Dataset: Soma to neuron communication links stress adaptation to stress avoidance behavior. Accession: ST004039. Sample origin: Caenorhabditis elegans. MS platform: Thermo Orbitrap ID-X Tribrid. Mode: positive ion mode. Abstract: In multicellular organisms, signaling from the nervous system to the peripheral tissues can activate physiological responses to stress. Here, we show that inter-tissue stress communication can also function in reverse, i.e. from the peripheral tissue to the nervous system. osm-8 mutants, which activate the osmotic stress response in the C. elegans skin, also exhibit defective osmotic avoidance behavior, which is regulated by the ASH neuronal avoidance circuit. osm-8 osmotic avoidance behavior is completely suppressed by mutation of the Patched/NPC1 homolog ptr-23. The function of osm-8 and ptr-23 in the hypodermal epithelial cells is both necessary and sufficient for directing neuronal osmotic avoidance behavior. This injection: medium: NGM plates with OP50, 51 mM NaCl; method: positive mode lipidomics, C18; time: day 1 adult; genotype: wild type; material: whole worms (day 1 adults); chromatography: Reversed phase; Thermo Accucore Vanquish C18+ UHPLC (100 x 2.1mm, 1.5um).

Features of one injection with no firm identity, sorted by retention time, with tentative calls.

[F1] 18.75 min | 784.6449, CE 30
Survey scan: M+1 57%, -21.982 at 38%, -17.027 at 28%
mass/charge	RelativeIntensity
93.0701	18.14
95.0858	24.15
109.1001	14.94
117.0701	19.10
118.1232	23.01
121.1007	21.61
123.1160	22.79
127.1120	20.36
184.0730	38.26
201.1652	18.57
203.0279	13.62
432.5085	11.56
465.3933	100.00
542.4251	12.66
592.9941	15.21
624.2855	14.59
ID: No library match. No formula scored well. Fragments with one fitting formula: 121.1007 C9H13+, 117.0701 C9H9+, 95.0858 C7H11+, 93.0701 C7H9+.

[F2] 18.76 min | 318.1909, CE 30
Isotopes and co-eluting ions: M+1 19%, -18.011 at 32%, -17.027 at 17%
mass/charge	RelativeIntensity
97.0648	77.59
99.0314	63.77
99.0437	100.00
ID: Tentative composition C15H28NO6+. Estimated probability 0.86.
Fragment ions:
  m/z 97.0648 C6H9O+
  m/z 99.0437 C5H7O2+

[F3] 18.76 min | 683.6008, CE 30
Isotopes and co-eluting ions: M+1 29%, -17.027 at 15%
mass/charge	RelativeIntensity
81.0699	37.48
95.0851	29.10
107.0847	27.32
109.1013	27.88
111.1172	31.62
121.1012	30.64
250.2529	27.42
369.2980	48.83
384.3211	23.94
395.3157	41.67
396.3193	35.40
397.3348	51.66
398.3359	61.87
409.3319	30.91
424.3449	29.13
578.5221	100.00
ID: Composition C41H80NO6+; not identified further. The selected precursor is its M+1 isotope peak.

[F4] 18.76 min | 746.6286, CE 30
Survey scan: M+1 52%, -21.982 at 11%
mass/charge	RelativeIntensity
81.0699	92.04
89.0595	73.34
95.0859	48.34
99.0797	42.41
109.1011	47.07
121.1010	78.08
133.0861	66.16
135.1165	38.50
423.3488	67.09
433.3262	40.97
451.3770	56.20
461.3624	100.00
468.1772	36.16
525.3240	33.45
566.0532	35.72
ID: Ion C46H84NO6+, likely [M+NH4]+ of C46H80O6; structure open. Likely class: Glycerolipids. Estimated probability 0.83.
Fragment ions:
  m/z 81.0699 C6H9+
  m/z 95.0859 C7H11+
  m/z 99.0797 C6H11O+
  m/z 109.1011 C8H13+
  m/z 121.1010 C9H13+
  m/z 135.1165 C10H15+
  m/z 451.3770 C28H51O4+
  m/z 461.3624 C29H49O4+

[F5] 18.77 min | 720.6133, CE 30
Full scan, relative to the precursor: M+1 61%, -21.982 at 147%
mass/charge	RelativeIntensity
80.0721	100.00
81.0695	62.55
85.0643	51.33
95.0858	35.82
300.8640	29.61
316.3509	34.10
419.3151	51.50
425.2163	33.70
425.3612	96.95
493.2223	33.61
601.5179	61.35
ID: Composition C44H82NO6+; not identified further. A better scan would help confirm this. Estimated probability 0.97.
Fragment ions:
  m/z 81.0695 C6H9+
  m/z 85.0643 C5H9O+
  m/z 95.0858 C7H11+
  m/z 419.3151 C26H43O4+
  m/z 425.3612 C26H49O4+
  m/z 601.5179 C39H69O4+

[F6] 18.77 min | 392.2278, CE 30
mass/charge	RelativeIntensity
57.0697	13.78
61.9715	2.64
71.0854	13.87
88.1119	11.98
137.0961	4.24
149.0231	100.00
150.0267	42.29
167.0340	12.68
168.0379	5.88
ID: Tentative composition C18H34NO8+. Another ion of the same compound would help confirm this. Estimated probability 0.76. The spectrum may be mixed.
Fragment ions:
  m/z 57.0697 C4H9+
  m/z 71.0854 C5H11+
  m/z 88.1119 C5H14N+
  m/z 137.0961 C9H13O+
  m/z 149.0231 C8H5O3+
  m/z 167.0340 C8H7O4+

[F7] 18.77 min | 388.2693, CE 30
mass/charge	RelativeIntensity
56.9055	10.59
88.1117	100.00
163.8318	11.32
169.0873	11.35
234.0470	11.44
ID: Tentative composition C20H38NO6+. Estimated probability 0.64. The spectrum may be mixed.
Fragment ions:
  m/z 88.1117 C5H14N+
  m/z 169.0873 C12H11N+•
Ranked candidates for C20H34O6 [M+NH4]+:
  TXB2, CCCCCC(O)C=CC1OC(O)CC(O)C1CC=CCCCC(=O)O: 0.14
  other: 0.86

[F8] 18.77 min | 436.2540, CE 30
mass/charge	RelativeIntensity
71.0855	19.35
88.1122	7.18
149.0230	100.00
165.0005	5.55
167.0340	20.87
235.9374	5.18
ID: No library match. No formula scored well. Fragments with one fitting formula: 88.1122 C5H14N+, 71.0855 C5H11+. The spectrum may be mixed.

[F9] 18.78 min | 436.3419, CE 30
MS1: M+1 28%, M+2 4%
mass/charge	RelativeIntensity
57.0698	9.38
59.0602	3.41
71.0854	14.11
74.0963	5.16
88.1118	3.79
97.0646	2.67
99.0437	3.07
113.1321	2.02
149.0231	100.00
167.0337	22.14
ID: Ion C26H46NO4+, likely [M+NH4]+ of C26H42O4; structure open. Likely class: Benzene and substituted derivatives. Estimated probability 0.92.
Fragment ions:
  m/z 57.0698 C4H9+
  m/z 71.0854 C5H11+
  m/z 149.0231 C8H5O3+
  m/z 167.0337 C8H7O4+
Ranked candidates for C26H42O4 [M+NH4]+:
  Dinonyl phthalate, CCCCCCCCCOC(=O)c1ccccc1C(=O)OCCCCCCCCC: 0.11
  Octyl decyl phthalate, CCCCCCCCCCOC(=O)c1ccccc1C(=O)OCCCCCCCC: 0.05
  1-O-heptyl 2-O-undecyl benzene-1,2-dicarboxylate, CCCCCCCCCCCOC(=O)c1ccccc1C(=O)OCCCCCCC: 0.04
  bis(2-ethylheptyl) benzene-1,2-dicarboxylate, CCCCCC(CC)COC(=O)c1ccccc1C(=O)OCC(CC)CCCCC: 0.03
  other: 0.77

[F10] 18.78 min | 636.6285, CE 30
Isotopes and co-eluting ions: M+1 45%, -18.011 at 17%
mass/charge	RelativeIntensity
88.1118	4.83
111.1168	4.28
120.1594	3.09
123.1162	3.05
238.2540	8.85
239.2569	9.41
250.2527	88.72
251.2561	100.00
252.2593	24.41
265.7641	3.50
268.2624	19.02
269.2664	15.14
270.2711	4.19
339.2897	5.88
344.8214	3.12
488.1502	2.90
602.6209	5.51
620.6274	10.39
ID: Composition C41H82NO3+; not identified further. Some main peaks are unassigned, so the spectrum may be mixed.

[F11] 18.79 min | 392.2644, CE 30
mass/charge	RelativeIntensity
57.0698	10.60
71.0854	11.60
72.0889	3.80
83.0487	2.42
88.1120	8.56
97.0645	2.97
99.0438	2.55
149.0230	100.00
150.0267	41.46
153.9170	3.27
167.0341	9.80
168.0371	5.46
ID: Tentative composition C19H38NO7+. Another ion of the same compound would help confirm this. Estimated probability 0.72. The spectrum may be mixed.
Fragment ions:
  m/z 57.0698 C4H9+
  m/z 71.0854 C5H11+
  m/z 88.1120 C5H14N+
  m/z 149.0230 C8H5O3+
  m/z 167.0341 C8H7O4+

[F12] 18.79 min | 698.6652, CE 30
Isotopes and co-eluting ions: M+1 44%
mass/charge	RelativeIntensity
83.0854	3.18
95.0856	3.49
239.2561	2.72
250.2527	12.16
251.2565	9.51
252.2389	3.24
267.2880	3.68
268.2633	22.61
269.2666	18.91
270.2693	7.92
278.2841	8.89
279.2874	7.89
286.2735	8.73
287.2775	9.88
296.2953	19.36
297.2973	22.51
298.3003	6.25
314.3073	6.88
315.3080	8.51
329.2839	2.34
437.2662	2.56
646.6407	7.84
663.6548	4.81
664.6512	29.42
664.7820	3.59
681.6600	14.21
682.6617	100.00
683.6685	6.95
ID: Tentative composition C43H88NO5+. Some main peaks are unassigned, so the spectrum may be mixed.

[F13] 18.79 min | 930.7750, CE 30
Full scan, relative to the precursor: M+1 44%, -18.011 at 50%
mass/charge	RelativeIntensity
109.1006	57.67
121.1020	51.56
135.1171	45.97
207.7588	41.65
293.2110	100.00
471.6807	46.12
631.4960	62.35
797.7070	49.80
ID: Tentative composition C57H104NO8+. Estimated probability 0.63.
Fragment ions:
  m/z 109.1006 C8H13+
  m/z 135.1171 C10H15+
  m/z 293.2110 C18H29O3+

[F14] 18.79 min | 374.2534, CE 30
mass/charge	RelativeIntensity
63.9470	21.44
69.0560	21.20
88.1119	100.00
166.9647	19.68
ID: Tentative composition C19H36NO6+. A better scan would help confirm this. Estimated probability 0.80. The spectrum may be mixed.
Fragment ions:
  m/z 88.1119 C5H14N+

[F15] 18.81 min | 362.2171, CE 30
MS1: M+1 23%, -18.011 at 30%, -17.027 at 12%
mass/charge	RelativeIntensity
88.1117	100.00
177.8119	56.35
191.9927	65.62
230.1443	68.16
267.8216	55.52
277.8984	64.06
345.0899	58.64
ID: Tentative composition C17H32NO7+. A better scan would help confirm this. Some main peaks are unassigned, so the spectrum may be mixed.

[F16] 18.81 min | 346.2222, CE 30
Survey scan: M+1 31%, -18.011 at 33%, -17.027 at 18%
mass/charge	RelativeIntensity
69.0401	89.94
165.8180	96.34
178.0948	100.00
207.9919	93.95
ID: Tentative composition C17H32NO6+. A better scan would help confirm this. Some main peaks are unassigned, so the spectrum may be mixed.

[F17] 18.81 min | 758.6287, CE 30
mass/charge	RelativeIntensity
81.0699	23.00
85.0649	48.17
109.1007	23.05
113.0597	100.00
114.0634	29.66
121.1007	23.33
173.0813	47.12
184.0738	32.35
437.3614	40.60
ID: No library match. No formula scored well. Fragments with one fitting formula: 173.0813 C9H9N4+, 121.1007 C9H13+, 113.0597 C6H9O2+, 109.1007 C8H13+, 85.0649 C5H9O+, 81.0699 C6H9+. The spectrum may be mixed.

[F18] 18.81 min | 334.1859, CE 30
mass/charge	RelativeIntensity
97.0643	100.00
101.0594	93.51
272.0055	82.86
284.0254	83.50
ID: Tentative composition C15H28NO7+. A better scan would help confirm this. Estimated probability 0.81. The spectrum may be mixed.
Fragment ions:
  m/z 97.0643 C6H9O+
  m/z 101.0594 C5H9O2+

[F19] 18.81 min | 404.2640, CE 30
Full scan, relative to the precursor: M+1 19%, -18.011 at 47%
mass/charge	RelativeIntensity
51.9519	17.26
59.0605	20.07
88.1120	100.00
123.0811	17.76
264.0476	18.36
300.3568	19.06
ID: Tentative composition C20H38NO7+. A better scan would help confirm this. Estimated probability 0.88.
Fragment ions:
  m/z 88.1120 C5H14N+
  m/z 123.0811 C8H11O+
